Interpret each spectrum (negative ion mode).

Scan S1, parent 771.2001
strong (>30%): 299.0199 271.0250 771.1993 [precursor]
medium (5-30%): 462.0807 [C21H18O12-•] 300.0253 301.0346 609.1464 [C27H29O16-] 463.0875 272.0281
weak (<5%): 191.0560 [C7H11O6-]
Interpretation: [M-H]- of C33H40O21; a weak lead is Quercetin 3-galactoside-7-neohesperidoside, CC1OC(OC2C(Oc3cc(O)c4c(=O)c(OC5OC(CO)C(O)C(O)C5O)c(-c5ccc(O)c(O)c5)oc4c3)OC(CO)C(O)C2O)C(O)C(O)C1O or something close to it. Collision energy 27.5.
Candidates for C33H40O21 [M-H]-, with the chance of each: CC1OC(Oc2c(-c3ccc(O)c(O)c3)oc3cc(OC4OC(CO)C(O)C(O)C4O)cc(O)c3c2=O)C(OC2OC(CO)C(O)C(O)C2O)C(O)C1O, p=20% | CC1OC(OC2C(Oc3c(-c4ccc(O)c(O)c4)oc4cc(OC5OC(CO)C(O)C(O)C5O)cc(O)c4c3=O)OC(CO)C(O)C2O)C(O)C(O)C1O, p=15% | Quercetin 3-galactoside-7-neohesperidoside, CC1OC(OC2C(Oc3cc(O)c4c(=O)c(OC5OC(CO)C(O)C(O)C5O)c(-c5ccc(O)c(O)c5)oc4c3)OC(CO)C(O)C2O)C(O)C(O)C1O, p=13% | quercetin 3-rutinoside-7-galactoside, CC1OC(OCC2OC(Oc3c(-c4ccc(O)c(O)c4)oc4cc(OC5OC(CO)C(O)C(O)C5O)cc(O)c4c3=O)C(O)C(O)C2O)C(O)C(O)C1O, p=12% | not listed, p=40%

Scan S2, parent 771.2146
strong (>30%): 211.0765 [C14H11O2-] 173.0456 [C7H9O5-] 119.0504 [C8H7O-] 163.0402 [C9H7O3-]
medium (5-30%): 145.0297 [C9H5O2-] 433.1143 [C21H21O10-] 93.0347 [C6H5O-] 237.0923 [C16H13O2-] 367.1187 [C21H19O6-] 61.9883
Interpretation: Likely formula C37H40O18 ([M-H]-, ion C37H39O18-). Collision energy 27.5.

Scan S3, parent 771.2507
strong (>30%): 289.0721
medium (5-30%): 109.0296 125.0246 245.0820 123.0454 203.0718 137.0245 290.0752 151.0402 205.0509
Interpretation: By mass alone: 125.0246 C6H5O3-, 123.0454 C7H7O2-, 109.0296 C6H5O2-. Collision energy 27.5.

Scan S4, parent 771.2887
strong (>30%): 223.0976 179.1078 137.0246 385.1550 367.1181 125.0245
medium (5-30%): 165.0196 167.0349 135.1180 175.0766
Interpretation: By mass alone: 135.1180 C10H15-, 125.0245 C6H5O3-. Collision energy 27.5.

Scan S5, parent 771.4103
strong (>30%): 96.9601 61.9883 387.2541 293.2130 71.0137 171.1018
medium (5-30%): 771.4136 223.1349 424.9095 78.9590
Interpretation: By mass alone: 71.0137 C3H3O2-. Collision energy 27.5.

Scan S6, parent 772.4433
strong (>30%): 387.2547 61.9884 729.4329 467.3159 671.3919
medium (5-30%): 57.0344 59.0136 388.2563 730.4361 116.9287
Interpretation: By mass alone: 59.0136 C2H3O2-, 57.0344 C3H5O-. Collision energy 27.5.

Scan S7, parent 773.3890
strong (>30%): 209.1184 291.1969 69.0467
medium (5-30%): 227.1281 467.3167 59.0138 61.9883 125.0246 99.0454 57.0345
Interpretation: By mass alone: 125.0246 C6H5O3-, 99.0454 C5H7O2-, 59.0138 C2H3O2-, 57.0345 C3H5O-. Collision energy 27.5.

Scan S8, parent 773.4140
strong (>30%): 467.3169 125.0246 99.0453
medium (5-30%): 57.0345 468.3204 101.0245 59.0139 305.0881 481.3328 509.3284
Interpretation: By mass alone: 125.0246 C6H5O3-, 101.0245 C4H5O3-, 99.0453 C5H7O2-, 59.0139 C2H3O2-, 57.0345 C3H5O-. Collision energy 27.5.

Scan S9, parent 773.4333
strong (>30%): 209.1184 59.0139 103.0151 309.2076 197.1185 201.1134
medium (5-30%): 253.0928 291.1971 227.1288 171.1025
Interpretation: By mass alone: 171.1025 C9H15O3-, 59.0139 C2H3O2-. Collision energy 27.5.

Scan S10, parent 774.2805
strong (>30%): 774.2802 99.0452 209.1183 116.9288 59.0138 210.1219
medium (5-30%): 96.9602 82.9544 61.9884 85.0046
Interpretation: By mass alone: 99.0452 C5H7O2-, 59.0138 C2H3O2-. Collision energy 27.5.

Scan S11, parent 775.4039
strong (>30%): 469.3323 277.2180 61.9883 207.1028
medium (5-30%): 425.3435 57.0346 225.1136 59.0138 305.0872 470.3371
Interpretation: By mass alone: 59.0138 C2H3O2-, 57.0346 C3H5O-. Collision energy 27.5.

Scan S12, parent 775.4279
strong (>30%): 469.3325 [C30H45O4-] 99.0453 [C5H7O2-] 125.0246 [C6H5O3-] 57.0345 [C3H5O-]
medium (5-30%): 470.3361 439.3221 [C29H43O3-] 101.0245 [C4H5O3-] 59.0139 [C2H3O2-] 73.0295 [C3H5O2-] 305.0882 [C12H17O9-]
Interpretation: Likely formula C42H64O13 ([M-H]-, ion C42H63O13-). Collision energy 27.5.

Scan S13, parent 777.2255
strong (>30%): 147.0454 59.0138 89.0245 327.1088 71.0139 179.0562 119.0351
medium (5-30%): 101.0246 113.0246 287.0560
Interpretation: By mass alone: 119.0351 C4H7O4-, 113.0246 C5H5O3-, 101.0246 C4H5O3-, 89.0245 C3H5O3-, 71.0139 C3H3O2-, 59.0138 C2H3O2-. Possible markers: 113.0246 (hexuronic acid or hexose fragment), 89.0245 (lactate). Collision energy 27.5.

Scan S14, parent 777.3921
strong (>30%): 59.0138 [C2H3O2-] 347.1711 [C16H27O8-] 89.0245 [C3H5O3-] 71.0138 [C3H3O2-] 119.0351 [C4H7O4-] 101.0245 [C4H5O3-]
medium (5-30%): 179.0563 [C6H11O6-] 113.0246 [C5H5O3-] 167.1078 [C10H15O2-] 85.0297 [C4H5O2-]
Interpretation: Best ion formula, uncertain: C37H61O17-. Collision energy 27.5.

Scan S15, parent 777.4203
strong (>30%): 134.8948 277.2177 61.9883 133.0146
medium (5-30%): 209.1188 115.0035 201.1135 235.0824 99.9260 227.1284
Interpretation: By mass alone: 115.0035 C4H3O4-. Collision energy 27.5.

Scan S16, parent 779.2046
strong (>30%): 779.2040 [precursor] 344.0539 [C17H12O8-•] 242.0222 258.0171 273.0406 [C14H9O6-] 301.0356 [C15H9O7-] 329.0308 [C16H9O8-] 286.0122
medium (5-30%): 345.0606 241.0144
Interpretation: Best ion formula, uncertain: C35H39O20-. Collision energy 27.5.

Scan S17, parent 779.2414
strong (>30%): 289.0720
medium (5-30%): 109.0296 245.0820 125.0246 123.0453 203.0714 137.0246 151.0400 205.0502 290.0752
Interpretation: By mass alone: 151.0400 C8H7O3-, 125.0246 C6H5O3-, 123.0453 C7H7O2-, 109.0296 C6H5O2-. Collision energy 27.5.

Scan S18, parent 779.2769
strong (>30%): 431.0983 [C21H19O10-] 285.0403 [C15H9O6-] 284.0327 [C15H8O6-•] 255.0300
medium (5-30%): 227.0352 [C13H7O4-] 432.1015 59.0138 [C2H3O2-] 347.1710 [C16H27O8-] 256.0352 89.0245 [C3H5O3-]
Interpretation: Best ion formula, uncertain: C37H47O18-. Collision energy 27.5.

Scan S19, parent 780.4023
strong (>30%): 209.1184 [C12H17O3-]
medium (5-30%): 227.1289 [C12H19O4-] 75.0087 [C2H3O3-] 61.9884 210.1214 88.9882 [C2HO4-] 253.0936 [C9H17O8-]
weak (<5%): 72.9930 [C2HO3-] 83.0504 [C5H7O-] 71.0140
Interpretation: Best ion formula, uncertain: C36H62NO17-. Collision energy 27.5.

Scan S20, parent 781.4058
strong (>30%): 80.9652 [HO3S-] 781.4038 [precursor] 79.9575
medium (5-30%): 225.0069 [C6H9O7S-] 763.3951 [C37H63O14S- (H2O lost)] 94.9809 [CH3O3S-] 164.9862 [C4H5O5S-] 764.3953 148.9917 [C4H5O4S-] 134.9762 [C3H3O4S-]
Interpretation: Likely formula C37H66O15S ([M-H]-, ion C37H65O15S-). Collision energy 27.5.

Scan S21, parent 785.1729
strong (>30%): 121.0297 [C7H5O2-] 209.0455 [C10H9O5-]
medium (5-30%): 401.0878 [C20H17O9-]
weak (<5%): 313.0717 [C17H13O6-] 108.9021 210.0490 122.0330 165.0192 191.0355 181.0659
Interpretation: [M-H]- of C40H34O17; best candidate, uncertain: O=C(O)c1ccc(C(=O)OCCOC(=O)c2ccc(C(=O)OCCOC(=O)c3ccc(C(=O)OCCOC(=O)c4ccc(C(=O)OCCO)cc4)cc3)cc2)cc1. Collision energy 27.5.
Candidates for C40H34O17 [M-H]-, with the chance of each: O=C(O)c1ccc(C(=O)OCCOC(=O)c2ccc(C(=O)OCCOC(=O)c3ccc(C(=O)OCCOC(=O)c4ccc(C(=O)OCCO)cc4)cc3)cc2)cc1, p=67% | not listed, p=33%

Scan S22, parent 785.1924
strong (>30%): 593.1304 [C30H25O13-] 191.0563 [C7H11O6-] 446.0645 [C24H14O9-•] 297.0405 [C16H9O6-]
medium (5-30%): 447.0710 594.1334 85.0295 [C4H5O2-] 255.0301 93.0347 [C6H5O-] 121.0297 [C7H5O2-]
Interpretation: Best ion formula, uncertain: C37H37O19-. Collision energy 27.5.

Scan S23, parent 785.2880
strong (>30%): 147.0454 [C9H7O2-] 59.0138 [C2H3O2-] 89.0245 [C3H5O3-] 71.0139 [C3H3O2-] 327.1087 [C15H19O8-] 179.0564 [C6H11O6-]
medium (5-30%): 119.0352 [C4H7O4-] 101.0245 [C4H5O3-] 113.0246 [C5H5O3-] 191.0564 [C7H11O6-]
Interpretation: Best ion formula, uncertain: C36H49O19-. Collision energy 27.5.

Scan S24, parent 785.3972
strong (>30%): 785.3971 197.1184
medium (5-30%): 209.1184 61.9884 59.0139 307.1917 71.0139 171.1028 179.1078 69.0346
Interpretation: By mass alone: 171.1028 C9H15O3-, 71.0139 C3H3O2-, 69.0346 C4H5O-, 59.0139 C2H3O2-. Collision energy 27.5.

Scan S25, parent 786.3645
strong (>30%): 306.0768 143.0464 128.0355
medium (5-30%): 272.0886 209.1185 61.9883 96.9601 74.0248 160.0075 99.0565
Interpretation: By mass alone: 143.0464 C5H7N2O3-, 128.0355 C5H6NO3-, 99.0565 C4H7N2O-, 74.0248 C2H4NO2-. Collision energy 27.5.

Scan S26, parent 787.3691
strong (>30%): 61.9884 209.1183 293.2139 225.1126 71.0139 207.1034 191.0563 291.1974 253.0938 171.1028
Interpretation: By mass alone: 171.1028 C9H15O3-, 71.0139 C3H3O2-. Collision energy 27.5.

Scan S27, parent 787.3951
strong (>30%): 80.9653 [HO3S-] 787.3934 [precursor] 61.9884
medium (5-30%): 225.0076 [C6H9O7S-] 94.9809 [CH3O3S-] 79.9574 164.9866 [C4H5O5S-] 152.9865 [C3H5O5S-] 148.9914 [C4H5O4S-] 78.9860 [CH3O2S-]
Interpretation: Best ion formula, uncertain: C39H63O14S-. Collision energy 27.5.

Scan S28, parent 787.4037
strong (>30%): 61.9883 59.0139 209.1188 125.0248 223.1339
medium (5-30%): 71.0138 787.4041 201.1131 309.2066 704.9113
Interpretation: By mass alone: 125.0248 C6H5O3-, 71.0138 C3H3O2-, 59.0139 C2H3O2-. Collision energy 27.5.

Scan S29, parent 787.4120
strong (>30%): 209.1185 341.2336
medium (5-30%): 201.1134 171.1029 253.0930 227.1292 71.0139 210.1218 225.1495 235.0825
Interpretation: By mass alone: 171.1029 C9H15O3-, 71.0139 C3H3O2-. Collision energy 27.5.

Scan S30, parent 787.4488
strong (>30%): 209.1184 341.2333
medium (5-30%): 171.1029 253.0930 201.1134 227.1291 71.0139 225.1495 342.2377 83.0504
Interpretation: By mass alone: 171.1029 C9H15O3-, 83.0504 C5H7O-, 71.0139 C3H3O2-. Collision energy 27.5.

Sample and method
Source given for the study: Schisandra chinensis
Mass spectrometer: Q Exactive
Dataset: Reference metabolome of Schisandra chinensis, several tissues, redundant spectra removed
